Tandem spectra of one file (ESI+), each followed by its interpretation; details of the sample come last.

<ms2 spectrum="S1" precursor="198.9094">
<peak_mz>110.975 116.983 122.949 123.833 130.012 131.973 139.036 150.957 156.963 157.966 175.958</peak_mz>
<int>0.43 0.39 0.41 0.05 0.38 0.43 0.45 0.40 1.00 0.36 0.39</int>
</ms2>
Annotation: Likely inorganic or metal-containing ion. Confidence 0.65. Retention time: 66 s.

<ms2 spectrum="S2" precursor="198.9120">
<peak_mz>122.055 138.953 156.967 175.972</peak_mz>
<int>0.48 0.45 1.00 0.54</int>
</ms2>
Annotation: Likely inorganic or metal-containing ion. Confidence 0.65. Retention time: 134 s.

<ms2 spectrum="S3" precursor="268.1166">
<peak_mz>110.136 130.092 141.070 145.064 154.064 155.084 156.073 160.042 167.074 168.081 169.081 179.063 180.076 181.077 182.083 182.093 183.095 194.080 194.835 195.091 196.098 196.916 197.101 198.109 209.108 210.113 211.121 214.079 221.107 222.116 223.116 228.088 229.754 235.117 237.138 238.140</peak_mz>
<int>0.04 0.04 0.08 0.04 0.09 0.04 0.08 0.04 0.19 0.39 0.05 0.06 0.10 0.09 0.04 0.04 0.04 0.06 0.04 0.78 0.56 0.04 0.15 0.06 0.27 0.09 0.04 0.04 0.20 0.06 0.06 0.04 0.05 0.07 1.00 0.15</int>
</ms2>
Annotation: Probably not a sample metabolite as such: calcium adduct ion, CaC10H20N4O2+. Confidence 0.52. Retention time: 187 s.

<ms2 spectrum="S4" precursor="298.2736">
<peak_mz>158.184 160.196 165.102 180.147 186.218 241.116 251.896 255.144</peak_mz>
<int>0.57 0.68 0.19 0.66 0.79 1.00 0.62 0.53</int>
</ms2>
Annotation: Ion formula probably C18H36NO2+. Much of the strong signal is not assigned to this ion. Retention time: 351 s.

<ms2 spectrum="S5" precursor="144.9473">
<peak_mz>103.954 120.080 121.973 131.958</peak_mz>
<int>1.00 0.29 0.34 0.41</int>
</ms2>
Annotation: Likely inorganic or metal-containing ion. Confidence 0.65. Retention time: 381 s.

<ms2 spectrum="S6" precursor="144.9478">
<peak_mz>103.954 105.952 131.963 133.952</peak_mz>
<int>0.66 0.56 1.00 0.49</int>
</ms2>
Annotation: Likely inorganic or metal-containing ion. Confidence 0.65. Retention time: 421 s.

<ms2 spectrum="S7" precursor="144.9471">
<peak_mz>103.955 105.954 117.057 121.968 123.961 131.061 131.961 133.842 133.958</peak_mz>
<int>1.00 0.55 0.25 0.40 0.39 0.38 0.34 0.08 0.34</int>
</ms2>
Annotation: Likely inorganic or metal-containing ion. Confidence 0.80. Retention time: 458 s.

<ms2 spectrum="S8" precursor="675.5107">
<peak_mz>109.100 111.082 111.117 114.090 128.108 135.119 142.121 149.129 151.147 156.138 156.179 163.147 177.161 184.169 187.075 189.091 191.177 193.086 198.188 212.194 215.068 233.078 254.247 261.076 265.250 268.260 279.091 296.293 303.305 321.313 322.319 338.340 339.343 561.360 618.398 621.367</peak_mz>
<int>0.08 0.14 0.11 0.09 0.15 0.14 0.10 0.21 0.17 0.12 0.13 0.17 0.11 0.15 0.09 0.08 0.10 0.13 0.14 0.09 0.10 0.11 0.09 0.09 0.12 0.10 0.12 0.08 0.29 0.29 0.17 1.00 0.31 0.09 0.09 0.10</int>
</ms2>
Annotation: Ion formula probably C39H72NaO7+. This spectrum alone may not be enough to confirm it. Retention time: 498 s.

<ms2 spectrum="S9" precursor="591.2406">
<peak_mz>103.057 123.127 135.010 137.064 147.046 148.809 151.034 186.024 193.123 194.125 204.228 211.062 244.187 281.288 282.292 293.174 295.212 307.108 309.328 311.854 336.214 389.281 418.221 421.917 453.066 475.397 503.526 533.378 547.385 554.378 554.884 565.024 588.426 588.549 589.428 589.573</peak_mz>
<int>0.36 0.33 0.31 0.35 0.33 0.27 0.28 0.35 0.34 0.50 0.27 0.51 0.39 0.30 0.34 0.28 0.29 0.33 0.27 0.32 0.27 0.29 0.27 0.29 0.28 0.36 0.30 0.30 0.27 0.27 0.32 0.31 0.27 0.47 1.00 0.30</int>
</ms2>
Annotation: Ion formula probably C28H40NaO12+. This scan alone may not settle the call. Much of the strong signal is not assigned to this ion. Retention time: 510 s.

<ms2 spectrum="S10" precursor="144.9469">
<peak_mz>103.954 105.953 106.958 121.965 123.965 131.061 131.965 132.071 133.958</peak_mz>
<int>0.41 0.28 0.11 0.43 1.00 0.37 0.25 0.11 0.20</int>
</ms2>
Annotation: Likely inorganic or metal-containing ion. Confidence 0.80. Retention time: 528 s.

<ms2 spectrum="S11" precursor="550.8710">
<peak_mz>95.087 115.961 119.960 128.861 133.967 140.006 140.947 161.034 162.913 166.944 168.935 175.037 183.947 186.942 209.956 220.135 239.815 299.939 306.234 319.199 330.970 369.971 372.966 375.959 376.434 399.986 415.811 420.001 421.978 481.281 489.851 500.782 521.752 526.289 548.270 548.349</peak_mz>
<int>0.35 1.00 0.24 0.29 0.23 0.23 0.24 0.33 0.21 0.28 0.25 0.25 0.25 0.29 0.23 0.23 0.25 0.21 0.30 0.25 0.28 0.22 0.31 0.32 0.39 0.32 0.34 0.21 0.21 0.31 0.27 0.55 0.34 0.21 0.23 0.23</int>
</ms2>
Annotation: Likely inorganic or metal-containing ion. Confidence 0.65. Retention time: 563 s.

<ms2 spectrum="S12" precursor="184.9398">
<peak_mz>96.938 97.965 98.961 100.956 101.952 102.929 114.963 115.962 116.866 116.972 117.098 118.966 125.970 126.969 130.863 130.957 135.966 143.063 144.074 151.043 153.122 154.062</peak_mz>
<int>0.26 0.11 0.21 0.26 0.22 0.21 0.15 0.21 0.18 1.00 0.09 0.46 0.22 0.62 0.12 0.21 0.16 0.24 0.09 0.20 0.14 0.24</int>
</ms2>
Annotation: Likely inorganic or metal-containing ion. Confidence 0.65. Retention time: 566 s.

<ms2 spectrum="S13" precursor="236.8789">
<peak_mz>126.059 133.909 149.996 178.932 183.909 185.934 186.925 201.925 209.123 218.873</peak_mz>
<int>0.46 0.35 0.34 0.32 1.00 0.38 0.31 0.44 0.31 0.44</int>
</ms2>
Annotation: Likely inorganic or metal-containing ion. Confidence 0.65. Retention time: 573 s.

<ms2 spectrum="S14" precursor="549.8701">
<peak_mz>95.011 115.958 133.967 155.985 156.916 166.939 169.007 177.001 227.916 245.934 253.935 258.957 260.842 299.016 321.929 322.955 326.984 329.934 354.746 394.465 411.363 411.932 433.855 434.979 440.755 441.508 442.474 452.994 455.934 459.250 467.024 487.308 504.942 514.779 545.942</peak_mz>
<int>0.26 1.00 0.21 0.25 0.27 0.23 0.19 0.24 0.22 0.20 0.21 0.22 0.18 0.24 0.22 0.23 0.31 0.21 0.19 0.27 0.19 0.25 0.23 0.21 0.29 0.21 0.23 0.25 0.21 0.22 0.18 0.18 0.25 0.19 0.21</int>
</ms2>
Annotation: Likely inorganic or metal-containing ion. Confidence 0.65. Retention time: 574 s.

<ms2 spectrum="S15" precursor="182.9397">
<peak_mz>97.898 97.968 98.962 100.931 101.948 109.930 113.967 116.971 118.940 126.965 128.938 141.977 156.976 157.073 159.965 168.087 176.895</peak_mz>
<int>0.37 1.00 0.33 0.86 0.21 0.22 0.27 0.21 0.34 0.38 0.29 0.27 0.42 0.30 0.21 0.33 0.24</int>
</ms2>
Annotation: Likely inorganic or metal-containing ion. Confidence 0.65. Retention time: 580 s.

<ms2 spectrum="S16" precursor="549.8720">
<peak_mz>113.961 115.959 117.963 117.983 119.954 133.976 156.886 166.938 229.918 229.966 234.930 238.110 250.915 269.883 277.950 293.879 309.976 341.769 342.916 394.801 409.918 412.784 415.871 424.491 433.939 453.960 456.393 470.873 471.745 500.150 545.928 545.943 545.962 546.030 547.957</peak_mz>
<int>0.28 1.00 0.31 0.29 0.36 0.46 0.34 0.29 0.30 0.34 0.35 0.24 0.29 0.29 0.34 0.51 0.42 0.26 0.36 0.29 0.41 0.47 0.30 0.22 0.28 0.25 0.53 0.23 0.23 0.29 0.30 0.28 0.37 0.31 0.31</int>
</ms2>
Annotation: Likely inorganic or metal-containing ion. Confidence 0.65. Retention time: 596 s.

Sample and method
Mass spectrometer: maXis
Preparation in this study: Compounds diluted from 10 mM DMSO stock into methanol to 10 µM; Kinetex C18 column, 7 min water-acetonitrile gradient with 0.1% formic acid, Bruker maXis qTOF, positive ESI, data-dependent MS/MS.
This injection: run type: standard; method: Bruker maXis qTOF, C18, positive ESI, data-dependent MS/MS; material: BREVICARINE; extract: methanol
Data set: Pretwick Phytochemical Library (NIH)
